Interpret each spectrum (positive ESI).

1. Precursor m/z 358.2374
263.890;3
306.324;2
340.227;21 C22H30NO2+ (H2O lost)
358.236;100 precursor
[M+H]+ of C22H31NO3, probably Songorine, C=C1C2CC3(C1O)C1CC4C5(C)CCC(O)C4(C1N(CC)C5)C3CC2=O. It comes off at 1.4 min.
Possible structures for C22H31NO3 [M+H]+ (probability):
- Songorine, C=C1C2CC3(C1O)C1CC4C5(C)CCC(O)C4(C1N(CC)C5)C3CC2=O 0.83
- none of these 0.17

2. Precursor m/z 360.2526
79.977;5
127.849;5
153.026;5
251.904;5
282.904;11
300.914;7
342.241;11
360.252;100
Tentative composition C22H34NO3+. It comes off at 1.5 min.

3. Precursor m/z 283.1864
57.037;6
70.066;25 C4H8N+
84.960;5
92.005;10
144.102;17 C7H14NO2+
162.112;83 C7H16NO3+ (piece *CCCNC(CO)(CO)CO)
193.784;5
222.044;5
283.186;100 precursor
[M+H]+ of C11H26N2O6, probably Bis-tris propane, OCC(CO)(CO)NCCCNC(CO)(CO)CO. Class: Organonitrogen compounds. It comes off at 1.4 min.
Possible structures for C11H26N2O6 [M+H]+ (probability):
- Bis-tris propane, OCC(CO)(CO)NCCCNC(CO)(CO)CO 0.71
- none of these 0.29

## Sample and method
Mass spectrometer: LTQ Orbitrap
Study design: A set of pure natural compounds isolated from various plant species by a company, run as standards for MS/MS spectral library building. No experimental comparison is designed.
Preparation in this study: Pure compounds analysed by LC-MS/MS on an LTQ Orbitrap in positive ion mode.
Sample metadata: method: LTQ Orbitrap, positive mode; run type: standard; material: pure plant-isolated natural compound
Title: MSMS-Chooser-[PF078-Stds-01]
Accession: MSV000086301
